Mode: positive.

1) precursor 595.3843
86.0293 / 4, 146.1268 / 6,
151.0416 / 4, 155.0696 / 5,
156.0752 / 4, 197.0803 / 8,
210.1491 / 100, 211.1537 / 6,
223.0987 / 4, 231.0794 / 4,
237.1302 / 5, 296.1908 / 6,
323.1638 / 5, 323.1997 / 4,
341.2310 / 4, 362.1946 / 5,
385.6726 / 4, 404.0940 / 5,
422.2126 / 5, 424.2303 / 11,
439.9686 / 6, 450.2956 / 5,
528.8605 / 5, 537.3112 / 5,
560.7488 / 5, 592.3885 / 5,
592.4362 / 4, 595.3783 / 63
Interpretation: Best ion formula, uncertain: C31H56NaO9+. This ion alone may not settle the call. Some main peaks are unassigned, so the spectrum may be mixed. Eluted at 387 s.

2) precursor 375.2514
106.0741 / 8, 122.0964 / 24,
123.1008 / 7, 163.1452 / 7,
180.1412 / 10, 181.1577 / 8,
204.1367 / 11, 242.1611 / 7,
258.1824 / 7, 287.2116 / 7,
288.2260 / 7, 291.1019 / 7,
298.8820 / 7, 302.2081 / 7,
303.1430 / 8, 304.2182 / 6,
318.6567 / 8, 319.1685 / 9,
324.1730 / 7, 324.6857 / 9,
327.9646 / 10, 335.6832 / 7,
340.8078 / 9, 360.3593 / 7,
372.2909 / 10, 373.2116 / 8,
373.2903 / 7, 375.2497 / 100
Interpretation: Best ion formula, uncertain: C21H36NaO4+. This ion alone may not settle the call. Eluted at 388 s.

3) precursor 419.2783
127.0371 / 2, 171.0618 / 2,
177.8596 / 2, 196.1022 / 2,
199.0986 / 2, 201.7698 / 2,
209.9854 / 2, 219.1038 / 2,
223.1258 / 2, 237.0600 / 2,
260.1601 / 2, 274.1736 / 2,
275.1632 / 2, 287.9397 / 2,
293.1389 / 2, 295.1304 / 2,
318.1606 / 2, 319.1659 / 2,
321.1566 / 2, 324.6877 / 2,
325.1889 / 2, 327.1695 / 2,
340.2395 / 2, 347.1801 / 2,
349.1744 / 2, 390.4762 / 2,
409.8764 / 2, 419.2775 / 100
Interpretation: Best ion formula, uncertain: C23H40NaO5+. This ion alone may not settle the call. Eluted at 392 s.

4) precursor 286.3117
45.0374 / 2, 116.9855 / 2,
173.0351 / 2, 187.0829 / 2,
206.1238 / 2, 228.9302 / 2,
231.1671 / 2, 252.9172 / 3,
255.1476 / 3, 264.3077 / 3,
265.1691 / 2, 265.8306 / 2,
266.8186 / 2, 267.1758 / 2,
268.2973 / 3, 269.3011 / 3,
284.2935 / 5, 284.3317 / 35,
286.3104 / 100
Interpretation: The ion is C18H40NO+. This scan alone may not settle the call. Eluted at 422 s.

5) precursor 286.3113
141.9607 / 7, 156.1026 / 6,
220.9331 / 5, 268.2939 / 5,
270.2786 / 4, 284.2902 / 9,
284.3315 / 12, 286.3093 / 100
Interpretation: Best ion formula, uncertain: C18H40NO+. This scan alone may not settle the call. Eluted at 453 s.

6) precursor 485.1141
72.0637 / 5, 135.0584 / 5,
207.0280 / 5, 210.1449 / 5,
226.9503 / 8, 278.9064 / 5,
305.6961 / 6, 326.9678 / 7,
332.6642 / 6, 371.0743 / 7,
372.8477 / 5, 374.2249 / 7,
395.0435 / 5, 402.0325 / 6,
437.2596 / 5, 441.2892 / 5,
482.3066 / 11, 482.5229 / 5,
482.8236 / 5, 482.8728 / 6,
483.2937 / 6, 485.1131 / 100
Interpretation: Best ion formula, uncertain: C23H21F3N2NaO3S+. This ion alone may not settle the call. Eluted at 459 s.

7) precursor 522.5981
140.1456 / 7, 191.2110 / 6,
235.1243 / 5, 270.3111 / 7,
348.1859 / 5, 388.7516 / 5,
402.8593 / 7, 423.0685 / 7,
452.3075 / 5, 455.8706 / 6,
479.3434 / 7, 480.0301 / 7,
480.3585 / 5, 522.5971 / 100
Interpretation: Best ion formula, uncertain: C36H76N+. This scan alone may not settle the call. Eluted at 485 s.

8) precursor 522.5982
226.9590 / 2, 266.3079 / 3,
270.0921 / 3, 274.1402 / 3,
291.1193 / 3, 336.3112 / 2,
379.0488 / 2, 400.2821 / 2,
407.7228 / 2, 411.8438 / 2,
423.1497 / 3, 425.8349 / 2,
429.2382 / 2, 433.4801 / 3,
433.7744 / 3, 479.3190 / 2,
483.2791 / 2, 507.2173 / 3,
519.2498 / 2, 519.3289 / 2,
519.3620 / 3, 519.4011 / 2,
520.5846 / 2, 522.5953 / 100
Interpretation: Best ion formula, uncertain: C36H76N+. This scan alone may not settle the call. Eluted at 508 s.

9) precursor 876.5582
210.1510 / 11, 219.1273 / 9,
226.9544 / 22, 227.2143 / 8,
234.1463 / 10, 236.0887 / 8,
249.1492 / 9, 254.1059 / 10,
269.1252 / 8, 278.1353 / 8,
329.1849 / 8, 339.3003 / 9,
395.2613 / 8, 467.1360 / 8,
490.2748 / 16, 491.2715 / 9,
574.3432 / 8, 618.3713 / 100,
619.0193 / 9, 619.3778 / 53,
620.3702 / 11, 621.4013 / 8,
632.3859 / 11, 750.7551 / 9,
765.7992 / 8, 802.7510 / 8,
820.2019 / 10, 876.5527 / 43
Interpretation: Best ion formula, uncertain: C50H79NNaO10+. This ion alone may not settle the call. Eluted at 511 s.
Peaks: m/z 876.5527 C50H79NNaO10+ (precursor); m/z 329.1849 C22H26NaO+; m/z 249.1492 C15H21O3+; m/z 236.0887 C10H15NNaO4+

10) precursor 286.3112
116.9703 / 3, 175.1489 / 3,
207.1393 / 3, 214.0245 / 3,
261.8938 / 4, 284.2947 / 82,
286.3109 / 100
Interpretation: Best ion formula, uncertain: C18H40NO+. This scan alone may not settle the call. Eluted at 538 s.

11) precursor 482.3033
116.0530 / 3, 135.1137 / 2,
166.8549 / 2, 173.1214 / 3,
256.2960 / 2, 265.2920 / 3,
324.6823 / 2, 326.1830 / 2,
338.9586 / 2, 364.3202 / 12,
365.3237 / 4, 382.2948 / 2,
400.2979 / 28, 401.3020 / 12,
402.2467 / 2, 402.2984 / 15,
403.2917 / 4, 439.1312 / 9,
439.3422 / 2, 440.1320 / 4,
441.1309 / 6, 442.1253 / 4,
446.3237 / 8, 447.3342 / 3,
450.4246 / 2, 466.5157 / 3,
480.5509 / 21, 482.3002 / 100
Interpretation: Best ion formula, uncertain: C25H46ClNNaO4+. This scan alone may not settle the call. Eluted at 542 s.
Ranked candidates for C25H46ClNO4 [M+Na]+: CCCCCCCCC(Cl)CCCCC=CCCC(=O)N(C)C(COC)COC(C)=O (in silico), p=0.10; not listed, p=0.90
Peaks: m/z 482.3002 C25H46ClNNaO4+ (precursor); m/z 446.3237 C25H45NNaO4+ (loss of HCl); m/z 402.2984 C23H41NNaO3+ (loss of C2H5ClO); m/z 326.1830 C16H30ClNNaO2+ (loss of C9H16O2)

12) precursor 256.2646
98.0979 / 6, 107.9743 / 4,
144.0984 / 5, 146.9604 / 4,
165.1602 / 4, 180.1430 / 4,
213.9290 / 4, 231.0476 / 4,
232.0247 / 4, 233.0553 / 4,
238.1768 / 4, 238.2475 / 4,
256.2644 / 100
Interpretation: Best ion formula, uncertain: C16H34NO+. This scan alone may not settle the call. Eluted at 548 s.

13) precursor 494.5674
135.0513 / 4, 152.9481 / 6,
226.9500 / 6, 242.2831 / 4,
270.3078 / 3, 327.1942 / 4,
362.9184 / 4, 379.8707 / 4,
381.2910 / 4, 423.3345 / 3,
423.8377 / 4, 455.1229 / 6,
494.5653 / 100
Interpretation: Best ion formula, uncertain: C34H72N+. This scan alone may not settle the call. Eluted at 557 s.

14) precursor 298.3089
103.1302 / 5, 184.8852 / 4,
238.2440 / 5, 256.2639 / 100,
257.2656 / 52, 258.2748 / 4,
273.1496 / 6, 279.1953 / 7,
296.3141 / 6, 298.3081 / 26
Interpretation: Best ion formula, uncertain: C19H40NO+. Eluted at 557 s.
Ranked candidates for C19H39NO [M+H]+: Palmitoylisopropylamide, CCCCCCCCCCCCCCCC(=O)NC(C)C, p=0.10; Hexadecanoic acid propylamide, CCCCCCCCCCCCCCCC(=O)NCCC, p=0.07; not listed, p=0.83
Peaks: m/z 298.3081 C19H40NO+ (precursor); m/z 256.2639 C16H34NO+ (loss of C3H6)

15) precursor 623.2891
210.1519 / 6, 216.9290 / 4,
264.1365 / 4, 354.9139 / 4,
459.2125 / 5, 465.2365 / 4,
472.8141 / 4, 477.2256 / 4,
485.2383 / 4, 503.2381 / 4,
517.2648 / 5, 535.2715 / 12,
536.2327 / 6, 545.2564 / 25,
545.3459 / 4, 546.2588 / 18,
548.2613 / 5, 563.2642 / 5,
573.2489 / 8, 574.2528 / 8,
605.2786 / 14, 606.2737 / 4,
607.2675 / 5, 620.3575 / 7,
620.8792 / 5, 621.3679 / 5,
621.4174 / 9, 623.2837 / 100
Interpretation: Likely formula C36H38N4O6 ([M+H]+, ion C36H39N4O6+). Class: Tetrapyrroles and derivatives. This scan alone may not settle the call. Eluted at 558 s.
Peaks: m/z 623.2837 C36H39N4O6+ (precursor); m/z 605.2786 C36H37N4O5+ (loss of H2O); m/z 573.2489 C35H33N4O4+ (loss of CH6O2); m/z 563.2642 C34H35N4O4+ (loss of C2H4O2); m/z 545.2564 C34H33N4O3+ (loss of C2H6O3); m/z 535.2715 C33H35N4O3+ (loss of C3H4O3)

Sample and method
Organism or sample type: Cyanobacteria
Mass spectrometer: maXis
Preparation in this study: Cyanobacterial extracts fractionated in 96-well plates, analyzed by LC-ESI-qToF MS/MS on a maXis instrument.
Method: LC-ESI-qToF MS/MS, maXis
Data set: Cyanobacteria
